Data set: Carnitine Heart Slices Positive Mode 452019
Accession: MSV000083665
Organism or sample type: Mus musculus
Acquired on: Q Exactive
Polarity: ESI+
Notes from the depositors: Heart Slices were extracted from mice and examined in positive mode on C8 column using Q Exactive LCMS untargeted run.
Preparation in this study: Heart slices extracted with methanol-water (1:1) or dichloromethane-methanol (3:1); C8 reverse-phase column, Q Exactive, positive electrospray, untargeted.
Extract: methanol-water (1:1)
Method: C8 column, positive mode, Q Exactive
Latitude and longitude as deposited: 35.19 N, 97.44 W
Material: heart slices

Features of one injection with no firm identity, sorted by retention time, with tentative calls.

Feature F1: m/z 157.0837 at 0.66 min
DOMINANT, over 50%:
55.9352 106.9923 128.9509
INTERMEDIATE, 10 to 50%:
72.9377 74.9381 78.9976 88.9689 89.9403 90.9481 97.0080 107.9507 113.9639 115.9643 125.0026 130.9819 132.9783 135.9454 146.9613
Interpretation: Best ion formula, uncertain: C6H14NaO3+. The call may need more than this one scan. Much of the strong signal is not assigned to this ion.

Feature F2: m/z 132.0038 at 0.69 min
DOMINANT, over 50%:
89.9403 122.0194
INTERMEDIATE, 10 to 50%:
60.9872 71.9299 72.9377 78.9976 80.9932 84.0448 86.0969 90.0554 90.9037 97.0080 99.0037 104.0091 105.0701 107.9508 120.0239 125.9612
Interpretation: Precursor loses CO to 104.0091. No formula scored well. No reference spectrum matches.

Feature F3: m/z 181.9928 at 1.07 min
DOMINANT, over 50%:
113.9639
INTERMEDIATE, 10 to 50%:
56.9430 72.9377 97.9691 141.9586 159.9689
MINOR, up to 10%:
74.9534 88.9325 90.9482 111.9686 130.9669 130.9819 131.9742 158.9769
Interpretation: Likely inorganic or metal-containing ion. Confidence 0.80.

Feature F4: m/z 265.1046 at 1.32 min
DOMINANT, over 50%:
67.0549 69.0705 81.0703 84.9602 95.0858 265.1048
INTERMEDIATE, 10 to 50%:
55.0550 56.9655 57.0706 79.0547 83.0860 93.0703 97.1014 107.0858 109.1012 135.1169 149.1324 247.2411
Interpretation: Likely formula C12H18O5 ([M+Na]+, ion C12H18NaO5+). Confidence 0.71.
Peaks:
- 265.1048: C12H18NaO5+ precursor
- 135.1169: C10H15+
- 109.1012: C8H13+
- 107.0858: C8H11+
- 97.1014: C7H13+
- 95.0858: C7H11+
- 93.0703: C7H9+
- 83.0860: C6H11+
- 81.0703: C6H9+
- 79.0547: C6H7+
- 69.0705: C5H9+
- 67.0549: C5H7+
- 57.0706: C4H9+
- 55.0550: C4H7+

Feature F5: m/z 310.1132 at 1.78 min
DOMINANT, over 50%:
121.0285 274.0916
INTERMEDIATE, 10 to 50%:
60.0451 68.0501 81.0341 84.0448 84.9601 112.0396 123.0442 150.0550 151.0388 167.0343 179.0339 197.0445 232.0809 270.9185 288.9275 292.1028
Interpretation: The ion is C11H20NO9+. Class: Organooxygen compounds. Confidence 1.00.
Peaks:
- 292.1028: C11H18NO8+ (loss of H2O)
- 197.0445: C9H9O5+
- 179.0339: C9H7O4+
- 167.0343: C8H7O4+
- 151.0388: C8H7O3+
- 150.0550: C8H8NO2+
- 123.0442: C7H7O2+
- 121.0285: C7H5O2+
- 112.0396: C5H6NO2+
- 84.0448: C4H6NO+
- 81.0341: C5H5O+
- 68.0501: C4H6N+
- 60.0451: C2H6NO+

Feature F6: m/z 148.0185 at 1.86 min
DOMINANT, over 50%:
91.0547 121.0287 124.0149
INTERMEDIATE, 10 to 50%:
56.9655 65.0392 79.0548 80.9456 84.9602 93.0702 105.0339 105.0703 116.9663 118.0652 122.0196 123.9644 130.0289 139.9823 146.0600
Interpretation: Low-mass fragments fit 65.0392 C5H5+. No formula scored well. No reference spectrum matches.

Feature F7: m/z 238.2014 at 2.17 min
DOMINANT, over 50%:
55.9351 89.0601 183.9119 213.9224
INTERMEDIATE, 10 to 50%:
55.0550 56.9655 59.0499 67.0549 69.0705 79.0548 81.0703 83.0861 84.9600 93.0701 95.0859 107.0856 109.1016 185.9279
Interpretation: No formula scored well. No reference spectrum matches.

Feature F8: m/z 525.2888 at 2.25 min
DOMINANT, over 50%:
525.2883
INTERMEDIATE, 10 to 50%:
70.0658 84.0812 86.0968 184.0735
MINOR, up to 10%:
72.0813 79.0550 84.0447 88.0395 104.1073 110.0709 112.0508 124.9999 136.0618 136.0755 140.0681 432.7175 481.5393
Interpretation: Low-mass fragments fit 112.0508 C4H6N3O+, 110.0709 C5H8N3+, 104.1073 C5H14NO+, 88.0395 C3H6NO2+, 86.0968 C5H12N+, 84.0812 C5H10N+, 84.0447 C4H6NO+, 79.0550 C6H7+, 72.0813 C4H10N+, 70.0658 C4H8N+. No formula scored well. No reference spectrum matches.

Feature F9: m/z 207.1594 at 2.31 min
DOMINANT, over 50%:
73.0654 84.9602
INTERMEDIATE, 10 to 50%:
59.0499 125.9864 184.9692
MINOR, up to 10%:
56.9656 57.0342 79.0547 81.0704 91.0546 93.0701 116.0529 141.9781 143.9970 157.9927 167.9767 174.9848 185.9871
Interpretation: Likely formula C10H22O4 ([M+H]+, ion C10H23O4+). Confidence 0.77.
Peaks:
- 93.0701: C7H9+
- 91.0546: C7H7+
- 81.0704: C6H9+
- 79.0547: C6H7+
- 73.0654: C4H9O+
- 59.0499: C3H7O+
- 57.0342: C3H5O+

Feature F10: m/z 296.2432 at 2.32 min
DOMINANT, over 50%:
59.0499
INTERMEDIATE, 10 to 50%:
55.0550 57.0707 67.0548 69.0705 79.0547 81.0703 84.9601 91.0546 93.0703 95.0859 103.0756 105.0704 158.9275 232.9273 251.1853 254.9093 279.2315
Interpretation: Best ion formula, uncertain: C14H34NO5+. The call may need more than this one scan. Confidence 0.69.
Peaks:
- 251.1853: C12H27O5+ (loss of C2H7N)
- 105.0704: C8H9+
- 103.0756: C5H11O2+
- 95.0859: C7H11+
- 93.0703: C7H9+
- 91.0546: C7H7+
- 81.0703: C6H9+
- 79.0547: C6H7+
- 69.0705: C5H9+
- 67.0548: C5H7+
- 59.0499: C3H7O+
- 57.0707: C4H9+
- 55.0550: C4H7+
Structure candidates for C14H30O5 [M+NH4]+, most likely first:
- 1-[2-[2-[2-(2-ethoxyethoxy)ethoxy]ethoxy]ethoxy]butane, CCCCOCCOCCOCCOCCOCC: 0.31
- something else: 0.69

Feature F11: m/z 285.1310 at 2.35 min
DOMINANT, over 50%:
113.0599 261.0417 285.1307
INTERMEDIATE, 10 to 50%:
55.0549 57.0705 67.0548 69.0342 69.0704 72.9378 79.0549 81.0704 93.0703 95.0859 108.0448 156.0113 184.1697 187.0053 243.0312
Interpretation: Best ion formula, uncertain: C12H22NaO6+. This ion alone may not settle the call.

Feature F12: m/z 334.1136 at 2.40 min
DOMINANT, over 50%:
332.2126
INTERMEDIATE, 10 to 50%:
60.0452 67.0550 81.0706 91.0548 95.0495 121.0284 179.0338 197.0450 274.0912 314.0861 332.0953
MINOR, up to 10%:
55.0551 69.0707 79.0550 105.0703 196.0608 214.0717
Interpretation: Best ion formula, uncertain: C13H20NO9+.

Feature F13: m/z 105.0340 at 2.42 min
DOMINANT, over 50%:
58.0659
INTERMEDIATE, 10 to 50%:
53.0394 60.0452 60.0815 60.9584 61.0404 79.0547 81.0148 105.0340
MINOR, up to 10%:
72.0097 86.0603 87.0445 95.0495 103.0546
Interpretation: The ion is C7H5O+. May be an in-source fragment.

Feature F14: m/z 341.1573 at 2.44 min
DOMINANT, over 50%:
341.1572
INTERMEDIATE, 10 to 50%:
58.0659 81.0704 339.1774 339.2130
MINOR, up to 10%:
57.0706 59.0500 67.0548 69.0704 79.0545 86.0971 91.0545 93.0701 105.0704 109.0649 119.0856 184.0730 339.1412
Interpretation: Low-mass fragments fit 119.0856 C9H11+, 105.0704 C8H9+, 93.0701 C7H9+, 91.0545 C7H7+, 86.0971 C5H12N+, 81.0704 C6H9+, 79.0545 C6H7+, 69.0704 C5H9+, 67.0548 C5H7+, 59.0500 C3H7O+, 58.0659 C3H8N+, 57.0706 C4H9+. No formula scored well. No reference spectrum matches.

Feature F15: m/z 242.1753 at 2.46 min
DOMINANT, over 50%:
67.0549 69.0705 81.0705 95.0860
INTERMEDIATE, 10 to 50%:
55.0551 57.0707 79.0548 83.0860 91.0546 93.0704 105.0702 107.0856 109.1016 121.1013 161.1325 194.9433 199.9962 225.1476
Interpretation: Likely formula C13H20O3 ([M+NH4]+, ion C13H24NO3+). Confidence 0.81.
Peaks:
- 161.1325: C12H17+ (loss of CH7NO3)
- 121.1013: C9H13+
- 109.1016: C8H13+
- 107.0856: C8H11+
- 105.0702: C8H9+
- 95.0860: C7H11+
- 93.0704: C7H9+
- 91.0546: C7H7+
- 83.0860: C6H11+
- 81.0705: C6H9+
- 79.0548: C6H7+
- 69.0705: C5H9+
- 67.0549: C5H7+
- 57.0707: C4H9+
- 55.0551: C4H7+
